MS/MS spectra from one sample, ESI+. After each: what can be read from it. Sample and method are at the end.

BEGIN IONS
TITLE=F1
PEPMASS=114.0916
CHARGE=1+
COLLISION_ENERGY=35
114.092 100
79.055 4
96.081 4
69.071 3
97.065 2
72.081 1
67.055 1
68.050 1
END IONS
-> Likely Caprolactam, OC1=NCCCCC1 (C6H11NO, [M+H]+). Elutes at 1.9 min.
Fragment ions: m/z 114.092 C6H12NO+ (precursor) | m/z 97.065 C6H9O+ (loss of NH3) | m/z 96.081 C6H10N+ (loss of H2O) | m/z 79.055 C6H7+ (loss of H2O + NH3) | m/z 72.081 C4H10N+ (loss of C2H2O) | m/z 69.071 C5H9+ (loss of CH3NO) | m/z 68.050 C4H6N+ (loss of C2H6O) | m/z 67.055 C5H7+ (loss of CH5NO)
Chance of each structure for C6H11NO [M+H]+: Caprolactam, OC1=NCCCCC1 (72%) | not listed (28%)

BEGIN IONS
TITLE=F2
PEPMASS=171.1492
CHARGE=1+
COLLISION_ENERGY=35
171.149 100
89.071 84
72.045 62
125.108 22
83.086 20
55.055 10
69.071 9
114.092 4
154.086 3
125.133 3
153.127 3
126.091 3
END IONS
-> Ion C9H19N2O+, likely [M+H]+ of C9H18N2O; structure open. Elutes at 1.8 min.
Fragment ions: m/z 171.149 C9H19N2O+ (precursor) | m/z 125.108 C7H13N2+ (loss of C2H6O) | m/z 114.092 C6H12NO+ (loss of C3H7N) | m/z 89.071 C3H9N2O+ (loss of C6H10) | m/z 83.086 C6H11+ (loss of C3H8N2O) | m/z 72.045 C3H6NO+ (loss of C6H13N) | m/z 69.071 C5H9+ | m/z 55.055 C4H7+
Chance of each structure for C9H18N2O [M+H]+: 3-Cyclohexyl-1,1-dimethylurea, CN(C)C(=O)NC1CCCCC1 (27%) | not listed (73%)

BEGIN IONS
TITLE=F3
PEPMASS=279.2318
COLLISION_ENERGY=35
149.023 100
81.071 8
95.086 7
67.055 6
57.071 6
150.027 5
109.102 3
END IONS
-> The ion is C18H31O2+. Much of the strong signal is not assigned to this ion. The spectrum may be mixed. Elutes at 1.7 min.

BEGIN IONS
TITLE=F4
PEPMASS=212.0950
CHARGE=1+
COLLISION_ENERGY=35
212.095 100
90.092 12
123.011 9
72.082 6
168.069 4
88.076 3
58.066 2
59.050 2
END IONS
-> The ion is C7H18NO4S+. Elutes at 1.8 min.
Fragment ions: m/z 212.095 C7H18NO4S+ (precursor) | m/z 168.069 C5H14NO3S+ (loss of C2H4O) | m/z 123.011 C3H7O3S+ (loss of C4H11NO) | m/z 90.092 C4H12NO+ | m/z 88.076 C4H10NO+ | m/z 72.082 C4H10N+ | m/z 59.050 C3H7O+ | m/z 58.066 C3H8N+
Chance of each structure for C7H17NO4S [M+H]+: C[N+](C)(CCO)CCCS(=O)(=O)[O-] (30%) | not listed (70%)

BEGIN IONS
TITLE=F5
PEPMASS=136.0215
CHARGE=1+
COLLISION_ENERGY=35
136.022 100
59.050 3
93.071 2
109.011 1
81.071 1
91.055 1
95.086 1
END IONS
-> Tentative composition C7H6NS+. This spectrum alone may not be enough to confirm it. Elutes at 1.6 min.

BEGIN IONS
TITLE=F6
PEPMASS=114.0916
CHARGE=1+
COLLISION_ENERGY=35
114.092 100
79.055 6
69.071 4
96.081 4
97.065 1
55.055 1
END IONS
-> Likely Caprolactam, OC1=NCCCCC1 or a close isomer (C6H11NO, [M+H]+). Elutes at 2.0 min.
Fragment ions: m/z 114.092 C6H12NO+ (precursor) | m/z 97.065 C6H9O+ (loss of NH3) | m/z 96.081 C6H10N+ (loss of H2O) | m/z 79.055 C6H7+ (loss of H2O + NH3) | m/z 69.071 C5H9+ (loss of CH3NO) | m/z 55.055 C4H7+ (loss of C2H5NO)
Chance of each structure for C6H11NO [M+H]+: Caprolactam, OC1=NCCCCC1 (36%) | Cyclohexanone oxime, ON=C1CCCCC1 (7%) | not listed (57%)

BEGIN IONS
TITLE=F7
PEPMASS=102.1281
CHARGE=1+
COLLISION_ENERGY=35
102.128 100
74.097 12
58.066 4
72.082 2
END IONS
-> Likely Triethylamine, CCN(CC)CC (C6H15N, [M+H]+). Elutes at 2.0 min.
Fragment ions: m/z 102.128 C6H16N+ (precursor) | m/z 74.097 C4H12N+ (loss of C2H4) | m/z 72.082 C4H10N+ (loss of C2H6) | m/z 58.066 C3H8N+ (loss of C3H8)
Chance of each structure for C6H15N [M+H]+: Triethylamine, CCN(CC)CC (77%) | not listed (23%)

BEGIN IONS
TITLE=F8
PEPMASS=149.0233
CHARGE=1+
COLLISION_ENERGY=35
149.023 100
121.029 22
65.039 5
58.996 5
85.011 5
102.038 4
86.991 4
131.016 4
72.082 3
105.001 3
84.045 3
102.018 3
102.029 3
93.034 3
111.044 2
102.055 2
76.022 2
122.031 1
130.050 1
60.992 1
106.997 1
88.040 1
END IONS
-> The ion is C8H5O3+. Elutes at 2.2 min.

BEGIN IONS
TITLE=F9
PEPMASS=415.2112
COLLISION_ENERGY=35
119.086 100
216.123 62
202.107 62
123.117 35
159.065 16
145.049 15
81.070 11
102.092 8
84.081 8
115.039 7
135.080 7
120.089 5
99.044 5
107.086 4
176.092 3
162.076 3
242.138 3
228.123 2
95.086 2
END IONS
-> Tentative composition C24H31O6+. Elutes at 1.9 min.
Fragment ions: m/z 159.065 C7H11O4+ | m/z 145.049 C6H9O4+ | m/z 135.080 C9H11O+ | m/z 123.117 C9H15+ | m/z 119.086 C9H11+ | m/z 115.039 C5H7O3+ | m/z 99.044 C5H7O2+ | m/z 81.070 C6H9+

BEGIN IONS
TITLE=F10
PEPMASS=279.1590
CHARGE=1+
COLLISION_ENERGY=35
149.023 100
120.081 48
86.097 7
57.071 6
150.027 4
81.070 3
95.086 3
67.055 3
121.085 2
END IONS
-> Low-mass fragments fit 149.023 C8H5O3+, 120.081 C8H10N+, 86.097 C5H12N+. Often a marker: 149.023 (phthalate), 120.081 (phenylalanine immonium); isomers are possible. Elutes at 2.0 min.

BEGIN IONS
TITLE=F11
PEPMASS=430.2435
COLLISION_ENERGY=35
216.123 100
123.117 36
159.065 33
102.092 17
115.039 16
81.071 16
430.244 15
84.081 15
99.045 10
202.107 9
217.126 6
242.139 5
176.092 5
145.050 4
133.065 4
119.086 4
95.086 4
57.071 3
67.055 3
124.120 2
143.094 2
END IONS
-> Likely COC(=O)CCC(=O)OCCN1C(C)(C)CC(OC(=O)CCC(=O)OC)CC1(C)C (C21H35NO8, [M+H]+). Elutes at 1.8 min.
Fragment ions: m/z 430.244 C21H36NO8+ (precursor) | m/z 242.139 C12H20NO4+ | m/z 216.123 C10H18NO4+ | m/z 202.107 C9H16NO4+ | m/z 176.092 C7H14NO4+ | m/z 159.065 C7H11O4+ | m/z 145.050 C6H9O4+ | m/z 133.065 C9H9O+ | m/z 123.117 C9H15+ | m/z 115.039 C5H7O3+ | m/z 102.092 C5H12NO+ | m/z 99.045 C5H7O2+ | m/z 84.081 C5H10N+ tetrahydropyridinium (piperidine type) | m/z 81.071 C6H9+
Chance of each structure for C21H35NO8 [M+H]+: COC(=O)CCC(=O)OCCN1C(C)(C)CC(OC(=O)CCC(=O)OC)CC1(C)C (77%) | not listed (23%)

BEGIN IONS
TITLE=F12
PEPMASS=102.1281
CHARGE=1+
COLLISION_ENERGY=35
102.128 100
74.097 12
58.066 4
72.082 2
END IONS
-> Likely Triethylamine, CCN(CC)CC (C6H15N, [M+H]+). Elutes at 1.7 min.
Fragment ions: m/z 102.128 C6H16N+ (precursor) | m/z 74.097 C4H12N+ (loss of C2H4) | m/z 72.082 C4H10N+ (loss of C2H6) | m/z 58.066 C3H8N+ (loss of C3H8)
Chance of each structure for C6H15N [M+H]+: Triethylamine, CCN(CC)CC (77%) | not listed (23%)

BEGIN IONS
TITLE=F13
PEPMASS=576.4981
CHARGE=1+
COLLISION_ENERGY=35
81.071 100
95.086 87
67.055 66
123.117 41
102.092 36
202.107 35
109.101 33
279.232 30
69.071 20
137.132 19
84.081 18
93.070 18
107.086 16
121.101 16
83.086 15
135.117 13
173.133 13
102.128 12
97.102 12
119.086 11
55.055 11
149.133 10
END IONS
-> Tentative composition C36H66NO4+. Elutes at 1.6 min.
Fragment ions: m/z 279.232 C18H31O2+ | m/z 202.107 C9H16NO4+ | m/z 173.133 C13H17+ | m/z 149.133 C11H17+ | m/z 137.132 C10H17+ | m/z 135.117 C10H15+ | m/z 123.117 C9H15+ | m/z 121.101 C9H13+ | m/z 119.086 C9H11+ | m/z 109.101 C8H13+ | m/z 107.086 C8H11+ | m/z 97.102 C7H13+ | m/z 95.086 C7H11+ | m/z 93.070 C7H9+ | m/z 83.086 C6H11+ | m/z 81.071 C6H9+ | m/z 69.071 C5H9+ | m/z 67.055 C5H7+ | m/z 55.055 C4H7+

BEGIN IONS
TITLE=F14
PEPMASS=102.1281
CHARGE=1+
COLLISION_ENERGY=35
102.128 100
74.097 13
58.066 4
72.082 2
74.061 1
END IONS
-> Likely Triethylamine, CCN(CC)CC (C6H15N, [M+H]+). Elutes at 2.2 min.
Fragment ions: m/z 102.128 C6H16N+ (precursor) | m/z 74.097 C4H12N+ (loss of C2H4) | m/z 72.082 C4H10N+ (loss of C2H6) | m/z 58.066 C3H8N+ (loss of C3H8)
Chance of each structure for C6H15N [M+H]+: Triethylamine, CCN(CC)CC (77%) | not listed (23%)

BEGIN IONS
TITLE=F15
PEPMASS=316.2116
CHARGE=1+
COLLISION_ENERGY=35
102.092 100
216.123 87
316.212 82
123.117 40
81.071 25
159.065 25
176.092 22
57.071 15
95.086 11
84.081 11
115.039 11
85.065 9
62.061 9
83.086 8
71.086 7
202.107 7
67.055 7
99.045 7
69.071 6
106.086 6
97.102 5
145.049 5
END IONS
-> Ion C16H30NO5+, likely [M+H]+ of C16H29NO5; structure open. Elutes at 1.9 min.
Fragment ions: m/z 316.212 C16H30NO5+ (precursor) | m/z 216.123 C10H18NO4+ | m/z 202.107 C9H16NO4+ | m/z 176.092 C7H14NO4+ | m/z 159.065 C7H11O4+ | m/z 145.049 C6H9O4+ | m/z 123.117 C9H15+ | m/z 115.039 C5H7O3+ | m/z 106.086 C4H12NO2+ | m/z 102.092 C5H12NO+ | m/z 99.045 C5H7O2+ | m/z 97.102 C7H13+ | m/z 95.086 C7H11+ | m/z 85.065 C5H9O+ | m/z 84.081 C5H10N+ | m/z 83.086 C6H11+ | m/z 81.071 C6H9+ | m/z 71.086 C5H11+ | m/z 69.071 C5H9+ | m/z 67.055 C5H7+ | m/z 62.061 C2H8NO+ | m/z 57.071 C4H9+
Chance of each structure for C16H29NO5 [M+H]+: COC(=O)CCC(=O)OCCN1C(C)(C)CC(O)CC1(C)C (41%) | not listed (59%)

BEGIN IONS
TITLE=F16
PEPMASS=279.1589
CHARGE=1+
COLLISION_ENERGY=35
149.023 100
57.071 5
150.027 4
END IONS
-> [M+H]+ of C16H22O4; a weak lead is Dibutyl phthalate, CCCCOC(=O)c1ccccc1C(=O)OCCCC or something close to it. Elutes at 1.6 min.
Fragment ions: m/z 149.023 C8H5O3+ | m/z 57.071 C4H9+
Chance of each structure for C16H22O4 [M+H]+: Dibutyl phthalate, CCCCOC(=O)c1ccccc1C(=O)OCCCC (55%) | Diisobutyl phthalate, CC(C)COC(=O)c1ccccc1C(=O)OCC(C)C (11%) | not listed (34%)

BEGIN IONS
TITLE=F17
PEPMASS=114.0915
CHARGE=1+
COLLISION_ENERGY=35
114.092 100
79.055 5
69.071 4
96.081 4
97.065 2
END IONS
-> Ion C6H12NO+, likely [M+H]+ of C6H11NO; structure open. Elutes at 1.5 min.
Fragment ions: m/z 114.092 C6H12NO+ (precursor) | m/z 97.065 C6H9O+ (loss of NH3) | m/z 96.081 C6H10N+ (loss of H2O) | m/z 79.055 C6H7+ (loss of H2O + NH3) | m/z 69.071 C5H9+ (loss of CH3NO)
Chance of each structure for C6H11NO [M+H]+: Caprolactam, OC1=NCCCCC1 (36%) | not listed (64%)

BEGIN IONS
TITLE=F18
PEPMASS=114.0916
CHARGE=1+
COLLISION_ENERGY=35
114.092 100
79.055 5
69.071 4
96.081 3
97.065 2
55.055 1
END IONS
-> Likely Caprolactam, OC1=NCCCCC1 or a close isomer (C6H11NO, [M+H]+). Elutes at 1.7 min.
Fragment ions: m/z 114.092 C6H12NO+ (precursor) | m/z 97.065 C6H9O+ (loss of NH3) | m/z 96.081 C6H10N+ (loss of H2O) | m/z 79.055 C6H7+ (loss of H2O + NH3) | m/z 69.071 C5H9+ (loss of CH3NO) | m/z 55.055 C4H7+ (loss of C2H5NO)
Chance of each structure for C6H11NO [M+H]+: Caprolactam, OC1=NCCCCC1 (36%) | Cyclohexanone oxime, ON=C1CCCCC1 (7%) | not listed (57%)

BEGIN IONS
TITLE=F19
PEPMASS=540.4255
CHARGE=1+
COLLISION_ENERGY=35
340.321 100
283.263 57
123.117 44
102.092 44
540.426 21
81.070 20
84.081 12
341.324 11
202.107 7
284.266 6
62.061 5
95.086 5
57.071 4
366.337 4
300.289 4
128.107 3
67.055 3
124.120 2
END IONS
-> Ion C31H58NO6+, likely [M+H]+ of C31H57NO6; structure open. Elutes at 1.6 min.

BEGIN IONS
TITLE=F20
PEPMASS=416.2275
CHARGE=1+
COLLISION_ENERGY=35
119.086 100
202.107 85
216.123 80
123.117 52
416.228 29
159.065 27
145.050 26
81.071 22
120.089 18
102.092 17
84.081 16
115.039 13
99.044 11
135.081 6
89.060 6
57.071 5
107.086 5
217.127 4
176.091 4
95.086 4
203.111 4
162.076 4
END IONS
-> Ion C20H34NO8+, likely [M+H]+ of C20H33NO8; structure open. This scan alone may not settle the call. Elutes at 1.8 min.
Fragment ions: m/z 416.228 C20H34NO8+ (precursor) | m/z 216.123 C10H18NO4+ | m/z 202.107 C9H16NO4+ | m/z 162.076 C6H12NO4+ | m/z 159.065 C7H11O4+ | m/z 145.050 C6H9O4+ | m/z 135.081 C9H11O+ | m/z 123.117 C9H15+ | m/z 119.086 C9H11+ | m/z 115.039 C5H7O3+ | m/z 107.086 C8H11+ | m/z 102.092 C5H12NO+ | m/z 99.044 C5H7O2+ | m/z 95.086 C7H11+ | m/z 89.060 C4H9O2+ | m/z 84.081 C5H10N+ | m/z 81.071 C6H9+ | m/z 57.071 C4H9+

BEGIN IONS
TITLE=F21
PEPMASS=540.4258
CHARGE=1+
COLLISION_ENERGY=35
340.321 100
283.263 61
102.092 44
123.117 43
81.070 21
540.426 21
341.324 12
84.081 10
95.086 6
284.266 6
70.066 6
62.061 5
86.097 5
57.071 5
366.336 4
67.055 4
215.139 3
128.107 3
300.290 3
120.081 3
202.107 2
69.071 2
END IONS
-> Ion C31H58NO6+, likely [M+H]+ of C31H57NO6; structure open. Elutes at 1.9 min.

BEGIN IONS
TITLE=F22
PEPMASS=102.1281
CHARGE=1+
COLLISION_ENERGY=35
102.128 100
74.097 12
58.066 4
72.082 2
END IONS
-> Likely Triethylamine, CCN(CC)CC (C6H15N, [M+H]+). Class: Organonitrogen compounds. Elutes at 1.8 min.
Fragment ions: m/z 102.128 C6H16N+ (precursor) | m/z 74.097 C4H12N+ (loss of C2H4) | m/z 72.082 C4H10N+ (loss of C2H6) | m/z 58.066 C3H8N+ (loss of C3H8)
Chance of each structure for C6H15N [M+H]+: Triethylamine, CCN(CC)CC (77%) | not listed (23%)

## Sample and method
Listed for the study as a whole: Human (Intestinal bacteria), Mouse (Intestinal bacteria), Bacteroides (B.fragilis and B.thetaiotaomicron)
Instrument: Thermo Q-Exactive HF
Preparation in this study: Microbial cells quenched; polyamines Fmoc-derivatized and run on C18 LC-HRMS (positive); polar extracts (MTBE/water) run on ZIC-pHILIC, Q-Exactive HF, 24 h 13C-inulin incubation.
Time: 24 h
Material: microbial cells
Method: HILIC-HRMS
Treatment: 13C-labelled inulin tracer
Sample metadata: sample source: Human feces
Data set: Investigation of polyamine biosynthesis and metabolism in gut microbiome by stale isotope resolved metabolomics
